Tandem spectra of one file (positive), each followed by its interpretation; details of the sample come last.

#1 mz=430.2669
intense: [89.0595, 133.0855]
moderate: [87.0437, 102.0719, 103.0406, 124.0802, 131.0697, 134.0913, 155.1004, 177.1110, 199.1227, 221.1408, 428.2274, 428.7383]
Best ion formula, uncertain: C18H40NO10+. (p = 0.58). tR 205 s.
Peak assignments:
- 221.1408 C13H19NO2+•
- 131.0697 C6H11O3+
- 89.0595 C4H9O2+
- 87.0437 C4H7O2+
Candidates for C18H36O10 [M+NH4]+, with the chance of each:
- COC(=O)CCOCCOCCOCCOCCOCCOCCOCCO (13%)
- OCCOCCOCCOC=COCCOCCOCCOCCOCCO (4%)
- other (83%)

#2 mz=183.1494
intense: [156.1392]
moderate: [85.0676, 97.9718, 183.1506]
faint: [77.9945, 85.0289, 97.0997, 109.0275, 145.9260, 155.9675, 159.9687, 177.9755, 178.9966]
Composition C10H19N2O+; not identified further. A better scan would help confirm this. tR 205 s.

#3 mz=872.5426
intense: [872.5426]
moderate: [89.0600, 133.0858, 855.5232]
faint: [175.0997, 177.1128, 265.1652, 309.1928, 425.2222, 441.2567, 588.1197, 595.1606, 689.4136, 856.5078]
[M+NH4]+ of C38H78O20, probably OCCOCCOCCOCCOCCOCCOCCOCCOCCOCCOCCOCCOCCOCCOCCOCCOCCOCCOCCO. Likely class: Organooxygen compounds. (p = 0.72). tR 206 s.
Peak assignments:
- 872.5426 C38H82NO20+ precursor
- 856.5078 C37H78NO20+ (CH4 lost)
- 441.2567 C34H33+
- 309.1928 C17H27NO4+•
- 265.1652 C12H25O6+
- 89.0600 C4H9O2+
Candidates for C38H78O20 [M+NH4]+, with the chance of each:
- OCCOCCOCCOCCOCCOCCOCCOCCOCCOCCOCCOCCOCCOCCOCCOCCOCCOCCOCCO (72%)
- other (28%)

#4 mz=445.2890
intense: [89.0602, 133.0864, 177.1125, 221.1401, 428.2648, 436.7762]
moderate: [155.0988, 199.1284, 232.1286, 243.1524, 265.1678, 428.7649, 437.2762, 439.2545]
Formula candidates: C22H41N2O7+, score 0.50. Assuming C22H41N2O7+: main product ions: 428.2648 C22H38NO7+, 89.0602 C4H9O2+. tR 206 s.

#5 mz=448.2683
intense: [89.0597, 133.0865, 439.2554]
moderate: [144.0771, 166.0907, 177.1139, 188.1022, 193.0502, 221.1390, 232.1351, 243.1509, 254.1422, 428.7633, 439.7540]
Small ions: 89.0597 C4H9O2+. tR 207 s.

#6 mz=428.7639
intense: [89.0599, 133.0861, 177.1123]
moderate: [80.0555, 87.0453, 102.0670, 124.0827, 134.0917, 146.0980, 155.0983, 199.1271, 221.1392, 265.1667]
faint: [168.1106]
Small ions: 89.0599 C4H9O2+. tR 207 s.

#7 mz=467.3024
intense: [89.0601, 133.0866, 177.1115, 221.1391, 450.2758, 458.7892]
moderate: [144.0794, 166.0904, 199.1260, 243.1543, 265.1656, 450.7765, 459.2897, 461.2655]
Best ion formula, uncertain: C26H43O7+. A better scan would help confirm this. tR 207 s.

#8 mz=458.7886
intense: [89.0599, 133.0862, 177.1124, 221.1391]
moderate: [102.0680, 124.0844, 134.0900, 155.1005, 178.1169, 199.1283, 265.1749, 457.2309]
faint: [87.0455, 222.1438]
Small ions: 89.0599 C4H9O2+. tR 207 s.

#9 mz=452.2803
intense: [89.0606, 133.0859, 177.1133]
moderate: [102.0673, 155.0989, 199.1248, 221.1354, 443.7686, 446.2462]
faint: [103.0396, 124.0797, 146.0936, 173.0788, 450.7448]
Small ions: 103.0396 C4H7O3+, 89.0606 C4H9O2+. tR 207 s.

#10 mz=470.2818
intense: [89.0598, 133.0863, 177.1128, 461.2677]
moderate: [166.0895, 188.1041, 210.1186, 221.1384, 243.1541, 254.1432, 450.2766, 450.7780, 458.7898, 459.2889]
Mass differences fit HF to 450.2766. Small ions: 89.0598 C4H9O2+. tR 208 s.

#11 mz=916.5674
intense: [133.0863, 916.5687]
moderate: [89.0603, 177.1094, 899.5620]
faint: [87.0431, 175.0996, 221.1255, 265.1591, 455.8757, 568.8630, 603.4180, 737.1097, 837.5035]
[M+NH4]+ of C40H82O21, probably OCCOCCOCCOCCOCCOCCOCCOCCOCCOCCOCCOCCOCCOCCOCCOCCOCCOCCOCCOCCO. (p = 0.72). tR 209 s.
Peak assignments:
- 916.5687 C40H86NO21+ precursor
- 837.5035 C38H77O19+ (C2H9NO2 lost)
- 265.1591 C19H21O+
- 175.0996 C11H13NO+•
- 89.0603 C4H9O2+
- 87.0431 C4H7O2+
Candidates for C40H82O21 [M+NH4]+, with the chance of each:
- OCCOCCOCCOCCOCCOCCOCCOCCOCCOCCOCCOCCOCCOCCOCCOCCOCCOCCOCCOCCO (72%)
- other (28%)

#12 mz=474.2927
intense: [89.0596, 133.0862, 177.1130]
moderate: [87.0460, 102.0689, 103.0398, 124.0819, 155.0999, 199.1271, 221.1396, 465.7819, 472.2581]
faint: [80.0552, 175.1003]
Best ion formula, uncertain: C20H44NO11+. (p = 0.50). tR 210 s.
Peak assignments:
- 221.1396 C13H19NO2+•
- 89.0596 C4H9O2+

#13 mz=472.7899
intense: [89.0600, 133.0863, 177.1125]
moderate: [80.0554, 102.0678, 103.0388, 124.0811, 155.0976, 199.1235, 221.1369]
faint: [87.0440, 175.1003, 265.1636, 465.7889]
Small ions: 103.0388 C4H7O3+, 89.0600 C4H9O2+, 87.0440 C4H7O2+. tR 211 s.

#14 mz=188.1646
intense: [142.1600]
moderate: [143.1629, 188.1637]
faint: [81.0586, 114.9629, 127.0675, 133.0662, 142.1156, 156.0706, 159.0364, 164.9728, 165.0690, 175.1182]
Composition C10H22NO2+; not identified further. A better scan would help confirm this. tR 211 s.

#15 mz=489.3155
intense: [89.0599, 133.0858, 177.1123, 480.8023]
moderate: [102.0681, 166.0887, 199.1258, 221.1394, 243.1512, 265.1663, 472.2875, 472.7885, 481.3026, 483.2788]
Mass differences fit NH3 to 472.2875. Small ions: 89.0599 C4H9O2+. tR 211 s.

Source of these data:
Species: Homo sapiens
Instrument: maXis
Study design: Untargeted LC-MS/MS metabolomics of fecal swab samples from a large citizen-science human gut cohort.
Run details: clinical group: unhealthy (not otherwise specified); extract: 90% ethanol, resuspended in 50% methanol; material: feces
Project: AmericanGut3K dataset
MassIVE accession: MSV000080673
